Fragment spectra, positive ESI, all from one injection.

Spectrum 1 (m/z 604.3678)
55.055 <9> [C4H7+] | 57.070 <7> [C4H9+] | 67.054 <19> [C5H7+] | 69.070 <5> [C5H9+] | 71.086 <5> [C5H11+] | 81.070 <15> [C6H9+] | 83.085 <12> [C6H11+] | 93.070 <6> [C7H9+] | 95.085 <13> [C7H11+] | 97.101 <31> [C7H13+] | 107.085 <12> [C8H11+] | 109.101 <26> [C8H13+] | 125.096 <50> [C8H13O+] | 153.091 <8> [C9H13O2+] | 171.102 <8> [C9H15O3+] | 173.118 <9> [C9H17O3+] | 189.112 <57> [C9H17O4+] | 227.128 <100> [C12H19O4+] | 228.131 <8> | 245.138 <7> [C12H21O5+] | 381.226 <13> [C21H33O6+] | 397.221 <28> [C21H33O7+] | 399.237 <55> [C21H35O7+] | 400.238 <7> | 415.232 <29> [C21H35O8+] | 551.319 <12> [C30H47O9+] | 569.331 <33> [C30H49O10+] | 570.333 <5>
Interpretation: Ion formula probably C30H54NO11+. Elutes at 6.1 min.

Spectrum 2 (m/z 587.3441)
55.055 <8> [C4H7+] | 59.049 <20> [C3H7O+] | 67.054 <27> [C5H7+] | 79.054 <8> [C6H7+] | 81.070 <12> [C6H9+] | 83.085 <16> [C6H11+] | 93.070 <10> [C7H9+] | 95.085 <12> [C7H11+] | 97.101 <43> [C7H13+] | 107.085 <20> [C8H11+] | 109.101 <37> [C8H13+] | 121.101 <7> | 125.096 <68> [C8H13O+] | 135.080 <11> [C9H11O+] | 143.107 <9> [C8H15O2+] | 153.091 <13> [C9H13O2+] | 171.102 <9> [C9H15O3+] | 173.117 <12> [C9H17O3+] | 189.112 <72> [C9H17O4+] | 227.128 <100> [C12H19O4+] | 228.131 <8> | 245.138 <9> [C12H21O5+] | 381.227 <14> [C21H33O6+] | 397.222 <25> [C21H33O7+] | 399.238 <53> [C21H35O7+] | 415.231 <18> [C21H35O8+] | 551.320 <12> [C30H47O9+] | 569.331 <30> [C30H49O10+]
Interpretation: Ion formula probably C30H51O11+. Elutes at 6.1 min.

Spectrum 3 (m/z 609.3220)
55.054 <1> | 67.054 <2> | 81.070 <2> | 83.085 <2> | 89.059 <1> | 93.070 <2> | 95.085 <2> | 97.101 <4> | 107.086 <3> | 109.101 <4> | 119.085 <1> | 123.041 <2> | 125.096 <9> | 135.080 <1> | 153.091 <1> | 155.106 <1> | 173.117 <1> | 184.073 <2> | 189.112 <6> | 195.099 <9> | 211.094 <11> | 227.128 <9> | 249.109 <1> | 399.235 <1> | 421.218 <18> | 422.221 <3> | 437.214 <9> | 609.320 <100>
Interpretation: Small ions: 125.096 C8H13O+, 109.101 C8H13+, 107.086 C8H11+, 97.101 C7H13+, 95.085 C7H11+, 93.070 C7H9+, 89.059 C4H9O2+, 83.085 C6H11+, 81.070 C6H9+, 67.054 C5H7+, 55.054 C4H7+. Elutes at 6.1 min.

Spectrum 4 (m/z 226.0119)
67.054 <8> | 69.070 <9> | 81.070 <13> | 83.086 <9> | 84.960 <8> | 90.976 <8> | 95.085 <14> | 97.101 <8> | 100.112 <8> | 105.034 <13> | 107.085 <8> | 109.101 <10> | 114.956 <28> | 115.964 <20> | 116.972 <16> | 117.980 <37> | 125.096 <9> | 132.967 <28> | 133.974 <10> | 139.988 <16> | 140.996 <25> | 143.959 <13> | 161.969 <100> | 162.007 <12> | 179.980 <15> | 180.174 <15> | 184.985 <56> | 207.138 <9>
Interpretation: Reads as inorganic or metal-containing ion. Estimated probability 0.80. Elutes at 6.2 min.

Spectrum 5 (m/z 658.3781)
67.054 <4> [C5H7+] | 81.070 <4> [C6H9+] | 83.085 <6> [C6H11+] | 93.070 <6> [C7H9+] | 95.085 <8> [C7H11+] | 97.101 <15> [C7H13+] | 107.086 <11> [C8H11+] | 109.101 <6> [C8H13+] | 119.085 <3> | 121.101 <5> | 125.096 <22> [C8H13O+] | 135.081 <4> | 135.117 <11> [C10H15+] | 145.101 <6> [C11H13+] | 153.091 <7> [C9H13O2+] | 163.112 <19> [C11H15O+] | 171.101 <5> [C9H15O3+] | 181.122 <5> [C11H17O2+] | 189.112 <31> [C9H17O4+] | 227.128 <100> [C12H19O4+] | 228.131 <8> | 245.138 <6> [C12H21O5+] | 397.221 <34> [C21H33O7+] | 398.226 <4> | 415.232 <19> [C21H35O8+] | 453.248 <33> [C24H37O8+] | 454.252 <5> | 623.342 <24> [C33H51O11+]
Interpretation: Ion formula probably C33H56NO12+. This ion alone may not settle the call. Estimated probability 0.79. Elutes at 6.2 min.

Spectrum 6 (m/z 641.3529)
55.055 <6> [C4H7+] | 67.054 <9> [C5H7+] | 81.070 <9> [C6H9+] | 83.085 <10> [C6H11+] | 93.070 <9> [C7H9+] | 95.085 <14> [C7H11+] | 97.101 <18> [C7H13+] | 99.044 <6> [C5H7O2+] | 107.085 <14> [C8H11+] | 109.101 <10> [C8H13+] | 121.101 <8> | 125.096 <41> [C8H13O+] | 133.101 <8> [C10H13+] | 135.117 <14> [C10H15+] | 140.068 <6> | 145.101 <7> [C11H13+] | 153.090 <8> [C9H13O2+] | 163.111 <20> [C11H15O+] | 181.123 <6> [C11H17O2+] | 189.112 <34> [C9H17O4+] | 227.127 <100> [C12H19O4+] | 228.131 <6> | 261.042 <7> | 397.222 <29> [C21H33O7+] | 415.233 <15> [C21H35O8+] | 453.248 <29> [C24H37O8+] | 623.334 <16> | 641.358 <22> [C33H53O12+ (precursor)]
Interpretation: Likely formula C33H52O12 ([M+H]+, ion C33H53O12+). Estimated probability 0.86. Elutes at 6.2 min.

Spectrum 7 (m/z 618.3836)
55.055 <5> [C4H7+] | 59.049 <5> [C3H7O+] | 67.054 <9> [C5H7+] | 81.070 <10> [C6H9+] | 83.085 <12> [C6H11+] | 93.070 <7> [C7H9+] | 97.101 <23> [C7H13+] | 107.085 <11> [C8H11+] | 109.101 <5> [C8H13+] | 123.117 <20> [C9H15+] | 125.096 <39> [C8H13O+] | 133.101 <8> [C10H13+] | 135.080 <6> [C9H11O+] | 143.106 <5> [C8H15O2+] | 153.091 <8> [C9H13O2+] | 171.102 <9> [C9H15O3+] | 187.133 <18> [C10H19O3+] | 189.112 <51> [C9H17O4+] | 227.128 <100> [C12H19O4+] | 228.130 <5> | 245.137 <8> | 397.222 <44> [C21H33O7+] | 413.253 <58> [C22H37O7+] | 414.256 <5> | 415.233 <31> [C21H35O8+] | 416.234 <4> | 583.347 <38> [C31H51O10+] | 584.348 <6>
Interpretation: Ion formula probably C31H56NO11+. Elutes at 6.2 min.

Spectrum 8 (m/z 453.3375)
67.054 <3> [C5H7+] | 81.070 <5> [C6H9+] | 83.085 <4> [C6H11+] | 93.070 <5> [C7H9+] | 95.086 <7> [C7H11+] | 97.101 <3> [C7H13+] | 105.070 <3> [C8H9+] | 107.085 <7> [C8H11+] | 109.101 <5> [C8H13+] | 119.086 <5> [C9H11+] | 121.101 <5> | 123.116 <3> [C9H15+] | 125.096 <4> [C8H13O+] | 133.101 <4> [C10H13+] | 135.117 <4> [C10H15+] | 137.133 <3> [C10H17+] | 147.117 <3> [C11H15+] | 163.112 <3> [C11H15O+] | 175.147 <3> [C13H19+] | 189.164 <3> [C14H21+] | 203.180 <5> [C15H23+] | 369.242 <3> [C24H33O3+] | 404.306 <3> [C29H40O+•] | 413.312 <5> | 433.825 <3> | 435.326 <18> [C30H43O2+] | 436.328 <4> | 453.336 <100> [C30H45O3+ (precursor)]
Interpretation: Ion formula probably C30H45O3+. Estimated probability 0.58. Elutes at 6.2 min.

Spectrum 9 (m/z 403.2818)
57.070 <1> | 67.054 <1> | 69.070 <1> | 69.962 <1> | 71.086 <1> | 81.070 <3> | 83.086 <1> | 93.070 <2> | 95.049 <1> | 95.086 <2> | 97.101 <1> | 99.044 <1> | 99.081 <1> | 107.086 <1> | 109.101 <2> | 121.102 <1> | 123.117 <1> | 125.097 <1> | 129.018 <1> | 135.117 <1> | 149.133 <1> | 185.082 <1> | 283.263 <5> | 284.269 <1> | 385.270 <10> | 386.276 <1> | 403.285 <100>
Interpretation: Neutral losses: H2O to 385.270. Small ions: 149.133 C11H17+, 123.117 C9H15+, 109.101 C8H13+, 107.086 C8H11+, 99.081 C6H11O+, 97.101 C7H13+, 95.086 C7H11+, 93.070 C7H9+, 83.086 C6H11+, 81.070 C6H9+, 71.086 C5H11+, 69.070 C5H9+, 67.054 C5H7+, 57.070 C4H9+. Candidate ion formulas, none certain: C23H40NaO4+ (score 0.19, explains 81%). Elutes at 6.2 min.

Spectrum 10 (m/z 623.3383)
55.054 <1> [C4H7+] | 67.054 <3> [C5H7+] | 69.070 <1> [C5H9+] | 81.070 <4> [C6H9+] | 83.085 <2> [C6H11+] | 93.070 <4> [C7H9+] | 95.085 <4> [C7H11+] | 97.101 <5> [C7H13+] | 107.085 <4> [C8H11+] | 109.101 <4> [C8H13+] | 121.101 <1> | 123.042 <2> [C5H8NaO2+] | 123.117 <2> [C9H15+] | 125.096 <8> [C8H13O+] | 133.101 <2> [C10H13+] | 135.116 <3> [C10H15+] | 151.111 <1> [C10H15O+] | 163.111 <3> [C11H15O+] | 184.073 <2> [C9H12O4+•] | 189.113 <6> [C9H17O4+] | 209.115 <13> [C10H18NaO3+] | 211.094 <8> [C9H16NaO4+] | 227.127 <12> [C12H19O4+] | 264.268 <3> | 435.236 <14> [C22H36NaO7+] | 436.238 <2> | 437.213 <8> [C21H34NaO8+] | 623.337 <100> [C31H52NaO11+ (precursor)]
Interpretation: Likely formula C31H52O11 ([M+Na]+, ion C31H52NaO11+). Estimated probability 0.80. Elutes at 6.2 min.

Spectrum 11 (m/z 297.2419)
57.070 <38> [C4H9+] | 67.054 <19> [C5H7+] | 69.070 <20> [C5H9+] | 71.086 <35> [C5H11+] | 81.070 <35> [C6H9+] | 83.085 <22> [C6H11+] | 85.065 <10> [C5H9O+] | 85.101 <15> [C6H13+] | 93.070 <17> [C7H9+] | 95.085 <43> [C7H11+] | 97.065 <9> [C6H9O+] | 97.101 <17> [C7H13+] | 99.080 <10> [C6H11O+] | 107.085 <18> [C8H11+] | 109.101 <25> [C8H13+] | 121.101 <25> | 123.117 <12> [C9H15+] | 135.117 <15> [C10H15+] | 149.132 <11> [C11H17+] | 155.143 <11> [C10H19O+] | 161.096 <17> [C11H13O+] | 219.210 <9> [C16H27+] | 232.928 <14> | 243.211 <10> [C18H27+] | 250.938 <12> | 256.263 <100> | 261.222 <21> [C18H29O+] | 279.232 <60> [C18H31O2+]
Interpretation: Ion formula C18H33O3+; adduct and structure open. Estimated probability 1.00. Elutes at 6.2 min.

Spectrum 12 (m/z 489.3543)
55.055 <2> [C4H7+] | 59.049 <3> [C3H7O+] | 69.070 <1> [C5H9+] | 81.070 <3> [C6H9+] | 93.070 <4> [C7H9+] | 95.049 <1> [C6H7O+] | 95.086 <2> [C7H11+] | 107.085 <4> [C8H11+] | 109.101 <2> [C8H13+] | 111.081 <3> [C7H11O+] | 119.086 <1> [C9H11+] | 121.101 <2> | 123.117 <1> [C9H15+] | 125.096 <3> [C8H13O+] | 127.111 <1> [C8H15O+] | 133.101 <1> [C10H13+] | 135.081 <1> [C9H11O+] | 147.117 <1> [C11H15+] | 149.096 <2> [C10H13O+] | 151.112 <1> [C10H15O+] | 189.113 <1> [C9H17O4+] | 227.128 <1> [C12H19O4+] | 317.172 <6> [C17H26NaO4+] | 373.199 <1> | 453.329 <1> | 471.346 <11> | 472.349 <2> | 489.356 <100> [C28H50NaO5+ (precursor)]
Interpretation: Likely formula C28H50O5 ([M+Na]+, ion C28H50NaO5+). Estimated probability 0.76. Elutes at 6.2 min.

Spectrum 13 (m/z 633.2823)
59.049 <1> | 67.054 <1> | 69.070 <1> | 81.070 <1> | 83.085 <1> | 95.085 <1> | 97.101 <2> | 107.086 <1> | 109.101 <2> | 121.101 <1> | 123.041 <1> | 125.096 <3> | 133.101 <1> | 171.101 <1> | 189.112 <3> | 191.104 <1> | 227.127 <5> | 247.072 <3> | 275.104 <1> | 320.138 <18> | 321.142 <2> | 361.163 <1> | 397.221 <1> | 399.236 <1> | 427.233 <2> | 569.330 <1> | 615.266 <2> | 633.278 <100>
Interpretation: Small ions: 125.096 C8H13O+, 109.101 C8H13+, 107.086 C8H11+, 97.101 C7H13+, 95.085 C7H11+, 81.070 C6H9+, 67.054 C5H7+, 59.049 C3H7O+. Elutes at 6.3 min.

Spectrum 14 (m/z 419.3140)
55.054 <3> | 57.070 <44> [C4H9+] | 67.054 <4> | 69.070 <3> | 71.086 <96> [C5H11+] | 81.070 <9> [C6H9+] | 83.086 <3> | 85.101 <50> [C6H13+] | 93.070 <8> [C7H9+] | 95.086 <7> [C7H11+] | 99.081 <4> | 105.070 <3> | 107.085 <8> [C8H11+] | 109.101 <8> [C8H13+] | 111.080 <3> | 113.060 <2> | 121.101 <2> | 123.116 <2> | 125.096 <3> | 127.148 <3> | 135.116 <2> | 147.117 <3> | 149.023 <100> [C8H5O3+] | 150.027 <3> | 167.034 <3> | 249.146 <3> | 361.233 <3> | 401.266 <8>
Interpretation: Likely formula C26H42O4 ([M+H]+, ion C26H43O4+). Class: Benzene and substituted derivatives. Estimated probability 0.95. Elutes at 6.3 min.
Chance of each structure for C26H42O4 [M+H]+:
- Diisononyl phthalate, CC(C)CCCCCCOC(=O)c1ccccc1C(=O)OCCCCCCC(C)C: 0.30
- Bis(3,5,5-trimethylhexyl) phthalate, CC(CCOC(=O)c1ccccc1C(=O)OCCC(C)CC(C)(C)C)CC(C)(C)C: 0.05
- bis(2,4-dimethylheptyl) benzene-1,2-dicarboxylate, CCCC(C)CC(C)COC(=O)c1ccccc1C(=O)OCC(C)CC(C)CCC: 0.03
- other: 0.62

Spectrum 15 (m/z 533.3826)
57.070 <1> [C4H9+] | 69.070 <1> [C5H9+] | 81.070 <2> [C6H9+] | 83.086 <1> [C6H11+] | 93.070 <1> [C7H9+] | 95.049 <1> [C6H7O+] | 95.086 <2> [C7H11+] | 97.102 <1> [C7H13+] | 99.044 <1> [C5H7O2+] | 107.086 <1> [C8H11+] | 109.101 <1> [C8H13+] | 111.080 <1> [C7H11O+] | 121.101 <1> | 123.042 <1> [C5H8NaO2+] | 123.081 <1> [C8H11O+] | 123.117 <1> [C9H15+] | 125.096 <2> [C8H13O+] | 133.101 <1> [C10H13+] | 145.101 <1> [C11H13+] | 189.112 <1> [C9H17O4+] | 191.105 <1> [C10H16NaO2+] | 227.128 <2> [C12H19O4+] | 245.139 <1> [C12H21O5+] | 261.220 <1> [C18H29O+] | 317.173 <2> [C17H26NaO4+] | 417.263 <1> | 515.371 <1> [C30H52NaO5+] | 533.383 <100> [C30H54NaO6+ (precursor)]
Interpretation: Ion formula probably C30H54NaO6+. This scan alone may not settle the call. Estimated probability 0.69. Elutes at 6.3 min.

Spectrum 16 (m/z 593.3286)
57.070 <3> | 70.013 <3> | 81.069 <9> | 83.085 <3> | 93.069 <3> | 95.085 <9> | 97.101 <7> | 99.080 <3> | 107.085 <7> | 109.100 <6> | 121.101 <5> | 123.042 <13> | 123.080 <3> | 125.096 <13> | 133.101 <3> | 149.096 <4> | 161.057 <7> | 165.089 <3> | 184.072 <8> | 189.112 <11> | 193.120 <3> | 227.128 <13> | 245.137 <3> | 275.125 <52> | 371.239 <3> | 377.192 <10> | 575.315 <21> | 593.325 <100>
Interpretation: Small ions: 149.096 C10H13O+, 133.101 C10H13+, 125.096 C8H13O+, 97.101 C7H13+, 95.085 C7H11+, 93.069 C7H9+, 83.085 C6H11+, 81.069 C6H9+, 57.070 C4H9+. Elutes at 6.3 min.

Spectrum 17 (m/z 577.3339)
55.054 <5> [C4H7+] | 57.070 <11> [C4H9+] | 67.054 <9> [C5H7+] | 69.070 <7> [C5H9+] | 71.086 <9> [C5H11+] | 79.054 <3> [C6H7+] | 81.070 <13> [C6H9+] | 83.086 <8> [C6H11+] | 85.101 <4> [C6H13+] | 93.070 <5> [C7H9+] | 95.085 <14> [C7H11+] | 97.101 <8> [C7H13+] | 107.085 <6> [C8H11+] | 109.101 <11> [C8H13+] | 119.085 <2> [C9H11+] | 121.101 <5> | 123.042 <10> [C5H8NaO2+] | 125.096 <8> [C8H13O+] | 135.117 <2> [C10H15+] | 189.111 <4> | 219.098 <5> [C11H16NaO3+] | 227.127 <5> [C12H19O4+] | 275.125 <35> [C14H20NaO4+] | 275.157 <3> | 335.181 <2> | 361.197 <12> [C19H30NaO5+] | 461.249 <5> | 577.332 <100> [C30H50NaO9+ (precursor)]
Interpretation: Likely formula C30H50O9 ([M+Na]+, ion C30H50NaO9+). Estimated probability 0.75. Elutes at 6.3 min.

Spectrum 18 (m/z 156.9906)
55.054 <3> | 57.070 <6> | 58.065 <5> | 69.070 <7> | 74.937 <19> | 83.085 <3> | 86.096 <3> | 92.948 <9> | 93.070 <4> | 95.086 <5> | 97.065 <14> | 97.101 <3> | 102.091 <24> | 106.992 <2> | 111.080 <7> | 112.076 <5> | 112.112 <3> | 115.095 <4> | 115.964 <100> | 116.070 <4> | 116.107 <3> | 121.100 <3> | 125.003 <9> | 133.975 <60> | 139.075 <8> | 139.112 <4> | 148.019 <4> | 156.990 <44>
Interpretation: No confident match or formula. Elutes at 6.3 min.

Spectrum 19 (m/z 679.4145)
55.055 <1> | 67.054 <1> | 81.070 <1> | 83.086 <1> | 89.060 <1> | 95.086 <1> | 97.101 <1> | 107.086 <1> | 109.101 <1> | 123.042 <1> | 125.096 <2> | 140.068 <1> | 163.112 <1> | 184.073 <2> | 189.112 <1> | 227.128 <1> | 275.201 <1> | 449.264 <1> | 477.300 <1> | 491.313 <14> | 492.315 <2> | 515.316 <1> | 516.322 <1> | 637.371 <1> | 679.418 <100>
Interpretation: Small ions: 163.112 C11H15O+, 125.096 C8H13O+, 109.101 C8H13+, 107.086 C8H11+, 97.101 C7H13+, 95.086 C7H11+, 89.060 C4H9O2+, 83.086 C6H11+, 81.070 C6H9+. Elutes at 6.3 min.

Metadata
Acquired on: Q Exactive
Run type: blank
Method: C18 positive ESI Q Exactive Plus
Dataset: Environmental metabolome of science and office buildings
Tags: built environment
Accession: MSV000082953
